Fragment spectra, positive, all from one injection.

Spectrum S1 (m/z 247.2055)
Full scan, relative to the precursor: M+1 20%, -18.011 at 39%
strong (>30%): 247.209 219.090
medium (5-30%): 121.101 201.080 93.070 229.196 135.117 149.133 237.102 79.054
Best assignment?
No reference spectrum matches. Formula: undetermined. Precursor loses H2O to 229.196. Low-mass fragments fit 149.133 C11H17+, 135.117 C10H15+, 121.101 C9H13+, 93.070 C7H9+, 79.054 C6H7+. Elutes at 12.4 min. CE 32.

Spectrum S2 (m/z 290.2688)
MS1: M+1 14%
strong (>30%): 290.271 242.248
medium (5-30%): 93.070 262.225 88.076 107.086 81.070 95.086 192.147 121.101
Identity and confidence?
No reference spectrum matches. Tentative formulas, best first: C16H36NO3+ (68% of fragment height). Assuming C16H36NO3+: peaks explained: 242.248 C15H32NO+, 121.101 C9H13+, 107.086 C8H11+, 95.086 C7H11+, 93.070 C7H9+, 88.076 C4H10NO+, 81.070 C6H9+. Elutes at 12.4 min. CE 32.

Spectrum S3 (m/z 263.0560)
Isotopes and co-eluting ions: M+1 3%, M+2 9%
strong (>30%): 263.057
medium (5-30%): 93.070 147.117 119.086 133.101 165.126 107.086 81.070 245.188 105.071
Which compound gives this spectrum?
Reads as inorganic or metal-containing ion. A better scan would help confirm this. (p = 0.78). Elutes at 12.4 min. CE 32.

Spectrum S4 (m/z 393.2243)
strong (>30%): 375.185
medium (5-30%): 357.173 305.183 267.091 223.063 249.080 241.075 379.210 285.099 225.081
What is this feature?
Ion formula probably C20H34NaO6+. A better scan would help confirm this. Some main peaks are unassigned, so the spectrum may be mixed. The spectrum may be mixed. Elutes at 12.4 min. CE 32.

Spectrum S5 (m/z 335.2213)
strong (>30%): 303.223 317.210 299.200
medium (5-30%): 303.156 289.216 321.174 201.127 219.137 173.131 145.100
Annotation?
The ion is C20H31O4+. The spectrum may be mixed. Elutes at 12.4 min. CE 32.

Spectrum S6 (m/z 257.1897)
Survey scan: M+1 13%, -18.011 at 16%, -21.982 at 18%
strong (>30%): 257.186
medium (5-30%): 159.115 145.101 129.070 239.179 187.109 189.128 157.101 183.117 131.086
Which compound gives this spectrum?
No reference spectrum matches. Formula: undetermined. Precursor loses H2O to 239.179, C5H8 to 189.128. Low-mass fragments fit 157.101 C12H13+, 145.101 C11H13+, 131.086 C10H11+, 129.070 C10H9+. Elutes at 12.4 min. CE 32.

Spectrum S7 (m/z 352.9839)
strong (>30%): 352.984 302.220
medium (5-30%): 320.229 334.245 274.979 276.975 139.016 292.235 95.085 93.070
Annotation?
Reads as inorganic or metal-containing ion. A better scan would help confirm this. (p = 0.78) The spectrum may be mixed. Elutes at 12.4 min. CE 32.

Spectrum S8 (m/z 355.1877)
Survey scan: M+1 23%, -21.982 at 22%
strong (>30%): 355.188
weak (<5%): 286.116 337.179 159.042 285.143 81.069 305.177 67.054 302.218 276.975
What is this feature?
Ion formula probably C20H28NaO4+. A better scan would help confirm this. Elutes at 12.4 min. CE 32.

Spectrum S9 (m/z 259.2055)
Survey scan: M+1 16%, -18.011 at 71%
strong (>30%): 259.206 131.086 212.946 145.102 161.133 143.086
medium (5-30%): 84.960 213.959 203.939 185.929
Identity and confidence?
The ion is C18H27O+. A better scan would help confirm this. Elutes at 12.4 min. CE 32.

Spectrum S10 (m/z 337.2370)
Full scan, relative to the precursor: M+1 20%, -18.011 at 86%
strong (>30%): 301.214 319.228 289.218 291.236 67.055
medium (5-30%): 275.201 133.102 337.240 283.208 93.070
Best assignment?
The ion is C20H33O4+. Elutes at 12.4 min. CE 32.

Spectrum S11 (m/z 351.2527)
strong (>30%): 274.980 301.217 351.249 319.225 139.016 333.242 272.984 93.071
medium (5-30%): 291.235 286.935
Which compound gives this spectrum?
The ion is C21H35O4+. A better scan would help confirm this. The spectrum may be mixed. Elutes at 12.4 min. CE 32.

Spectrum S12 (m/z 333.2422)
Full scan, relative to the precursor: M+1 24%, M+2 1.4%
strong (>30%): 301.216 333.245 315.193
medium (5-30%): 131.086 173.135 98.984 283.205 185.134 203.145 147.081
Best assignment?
Likely formula C21H32O3 ([M+H]+, ion C21H33O3+). A better scan would help confirm this. (p = 0.83). Elutes at 12.4 min. CE 32.
Ranked candidates: 4% CCCCCCC=CC1=C(CC=CCCCC(=O)OC)C(=O)CC1 as [M+H]+ (in silico); 3% CCCCCC=CC=C1C(=O)C=CC1CCCCCCC(=O)OC as [M+H]+; 3% Prostaglandin A1 methyl ester, CCCCCC(O)C=CC1C=CC(=O)C1CCCCCCC(=O)OC as [M+H-H2O]+; 90% none of these
Peaks: m/z 333.245 C21H33O3+ (precursor); m/z 301.216 C20H29O2+ loss of CH4O; m/z 283.205 C20H27O+ loss of CH6O2; m/z 147.081 C10H11O+; m/z 131.086 C10H11+

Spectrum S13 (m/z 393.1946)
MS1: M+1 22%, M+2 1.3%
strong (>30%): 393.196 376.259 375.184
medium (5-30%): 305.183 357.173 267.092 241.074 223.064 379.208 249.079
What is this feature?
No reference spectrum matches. Formula: undetermined. Precursor loses H2O to 375.184, 2 H2O to 357.173. Elutes at 12.4 min. CE 32.

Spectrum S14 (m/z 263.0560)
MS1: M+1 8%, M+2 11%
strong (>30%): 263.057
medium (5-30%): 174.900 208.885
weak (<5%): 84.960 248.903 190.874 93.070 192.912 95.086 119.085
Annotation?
Reads as inorganic or metal-containing ion. A better scan would help confirm this. (p = 0.78). Elutes at 12.4 min. CE 32.

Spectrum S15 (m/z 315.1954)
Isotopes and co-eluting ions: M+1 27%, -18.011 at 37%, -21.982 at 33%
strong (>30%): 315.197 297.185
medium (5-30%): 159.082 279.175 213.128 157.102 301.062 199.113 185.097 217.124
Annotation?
The ion is C20H27O3+. A better scan would help confirm this. (p = 0.97). Elutes at 12.4 min. CE 32.
Ranked candidates for C20H28O4 [M+H-H2O]+: 14% PGB3 (LMFA03010141), CCC=CCC(O)C=CC1=C(CC=CCCCC(=O)O)C(=O)CC1; 6% Delta(12)-prostaglandin J3, CCC=CCC(O)CC=C1C(=O)C=CC1CC=CCCCC(=O)O; 80% none of these
Peaks: m/z 315.197 C20H27O3+ (precursor); m/z 297.185 C20H25O2+ loss of H2O; m/z 279.175 C20H23O+ loss of 2 H2O; m/z 213.128 C15H17O+; m/z 185.097 C13H13O+

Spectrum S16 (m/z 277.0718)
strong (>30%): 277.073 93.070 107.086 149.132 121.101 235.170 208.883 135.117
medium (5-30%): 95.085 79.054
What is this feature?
Reads as inorganic or metal-containing ion. A better scan would help confirm this. (p = 0.78) The spectrum may be mixed. Elutes at 12.4 min. CE 32.

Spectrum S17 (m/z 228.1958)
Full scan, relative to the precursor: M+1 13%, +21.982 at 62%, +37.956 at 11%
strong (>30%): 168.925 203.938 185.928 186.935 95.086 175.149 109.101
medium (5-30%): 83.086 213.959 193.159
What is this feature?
The ion is C13H26NO2+. Some main peaks are unassigned, so the spectrum may be mixed. Elutes at 12.4 min. CE 32.

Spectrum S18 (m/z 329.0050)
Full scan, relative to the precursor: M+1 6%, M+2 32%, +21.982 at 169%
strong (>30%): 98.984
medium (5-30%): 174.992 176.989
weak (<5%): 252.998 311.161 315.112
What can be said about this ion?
Ion formula probably C9H19Cl3O4P+. What was isolated is the M+2 isotope of that ion. (p = 0.78). Elutes at 12.5 min. CE 32.

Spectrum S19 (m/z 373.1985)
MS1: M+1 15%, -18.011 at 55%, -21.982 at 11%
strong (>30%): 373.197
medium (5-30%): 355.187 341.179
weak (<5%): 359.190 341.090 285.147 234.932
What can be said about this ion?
The ion is C20H30NaO5+. A better scan would help confirm this. Elutes at 12.5 min. CE 32.

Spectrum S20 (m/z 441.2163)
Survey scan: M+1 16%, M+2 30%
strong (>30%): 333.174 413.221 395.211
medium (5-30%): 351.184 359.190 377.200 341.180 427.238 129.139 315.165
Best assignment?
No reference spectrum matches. Tentative formulas, best first: C20H33N4O5S+ (83% of fragment height). Precursor loses CO to 413.221, CH2O2 to 395.211, CH2O2 + H2O to 377.200. Low-mass fragments fit 129.139 C7H17N2+. Elutes at 12.5 min. CE 32.

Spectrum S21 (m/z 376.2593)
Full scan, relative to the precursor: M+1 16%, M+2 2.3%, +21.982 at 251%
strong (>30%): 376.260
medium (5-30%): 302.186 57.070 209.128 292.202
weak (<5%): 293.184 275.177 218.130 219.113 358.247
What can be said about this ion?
[M+H]+ of C21H33N3O3, probably CC(C)(C)C(=O)Nc1cc(NC(=O)C(C)(C)C)cc(NC(=O)C(C)(C)C)c1. Likely class: Benzene and substituted derivatives. (p = 0.74). Elutes at 12.5 min. CE 32.
Ranked candidates for C21H33N3O3 [M+H]+: 74% CC(C)(C)C(=O)Nc1cc(NC(=O)C(C)(C)C)cc(NC(=O)C(C)(C)C)c1; 26% none of these
Peaks: m/z 376.260 C21H34N3O3+ (precursor); m/z 302.186 C17H24N3O2+ loss of C4H10O; m/z 292.202 C16H26N3O2+ loss of C5H8O; m/z 219.113 C12H15N2O2+; m/z 218.130 C12H16N3O+; m/z 209.128 C11H17N2O2+; m/z 57.070 C4H9+

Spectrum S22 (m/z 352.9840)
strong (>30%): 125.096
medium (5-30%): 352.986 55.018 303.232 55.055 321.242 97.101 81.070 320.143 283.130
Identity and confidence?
Reads as inorganic or metal-containing ion. A better scan would help confirm this. (p = 0.78) The spectrum may be mixed. Elutes at 12.5 min. CE 32.

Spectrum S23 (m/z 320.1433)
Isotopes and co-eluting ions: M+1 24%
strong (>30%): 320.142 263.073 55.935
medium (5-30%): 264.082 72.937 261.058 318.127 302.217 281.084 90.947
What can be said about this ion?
Probably not a sample metabolite as such: iron adduct ion, FeC14H31NOCl+. (p = 0.64). Elutes at 12.5 min. CE 32.

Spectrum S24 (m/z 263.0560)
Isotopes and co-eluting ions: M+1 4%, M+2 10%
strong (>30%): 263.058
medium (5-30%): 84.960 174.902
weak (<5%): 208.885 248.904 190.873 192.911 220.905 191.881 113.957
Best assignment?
Reads as inorganic or metal-containing ion. (p = 0.80). Elutes at 12.5 min. CE 32.

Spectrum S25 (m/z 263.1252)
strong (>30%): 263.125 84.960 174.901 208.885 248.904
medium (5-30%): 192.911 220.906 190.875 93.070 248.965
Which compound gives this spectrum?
Reads as inorganic or metal-containing ion. (p = 0.80) The spectrum may be mixed. Elutes at 12.5 min. CE 32.

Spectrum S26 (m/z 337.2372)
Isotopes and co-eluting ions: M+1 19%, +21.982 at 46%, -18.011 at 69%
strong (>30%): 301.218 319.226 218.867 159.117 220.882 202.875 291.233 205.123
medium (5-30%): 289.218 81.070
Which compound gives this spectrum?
The ion is C20H33O4+. Elutes at 12.5 min. CE 32.

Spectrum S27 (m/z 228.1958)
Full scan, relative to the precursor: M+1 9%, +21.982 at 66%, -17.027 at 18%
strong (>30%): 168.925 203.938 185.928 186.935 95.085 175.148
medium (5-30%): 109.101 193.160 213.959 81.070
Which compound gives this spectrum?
Ion formula probably C13H26NO2+. Some main peaks are unassigned, so the spectrum may be mixed. Elutes at 12.5 min. CE 32.

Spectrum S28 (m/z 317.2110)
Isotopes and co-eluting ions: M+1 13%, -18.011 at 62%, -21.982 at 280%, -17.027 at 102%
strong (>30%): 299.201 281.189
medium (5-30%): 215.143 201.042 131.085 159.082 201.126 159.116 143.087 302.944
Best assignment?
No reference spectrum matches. Formula: undetermined. Precursor loses H2O to 299.201. Low-mass fragments fit 159.116 C12H15+, 131.085 C10H11+. Elutes at 12.5 min. CE 32.

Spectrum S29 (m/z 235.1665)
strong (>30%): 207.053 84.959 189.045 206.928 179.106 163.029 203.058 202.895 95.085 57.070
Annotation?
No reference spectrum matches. Formula: undetermined. Low-mass fragments fit 57.070 C4H9+. The spectrum may be mixed. Elutes at 12.5 min. CE 32.

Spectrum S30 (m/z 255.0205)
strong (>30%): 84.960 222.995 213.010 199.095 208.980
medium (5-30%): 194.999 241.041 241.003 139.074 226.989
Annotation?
Probably not a sample metabolite as such: calcium adduct ion, CaC6H15O6S+. (p = 0.57) The spectrum may be mixed. Elutes at 12.5 min. CE 32.

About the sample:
Source: Homo sapiens
Acquired on: Thermo Q Exactive HF-X Orbitrap
Study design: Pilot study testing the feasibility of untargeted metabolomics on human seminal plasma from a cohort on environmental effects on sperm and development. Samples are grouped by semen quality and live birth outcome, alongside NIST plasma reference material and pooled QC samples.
Material: seminal plasma
Clinical group: normal semen quality
Birth outcome: Live birth
Sample: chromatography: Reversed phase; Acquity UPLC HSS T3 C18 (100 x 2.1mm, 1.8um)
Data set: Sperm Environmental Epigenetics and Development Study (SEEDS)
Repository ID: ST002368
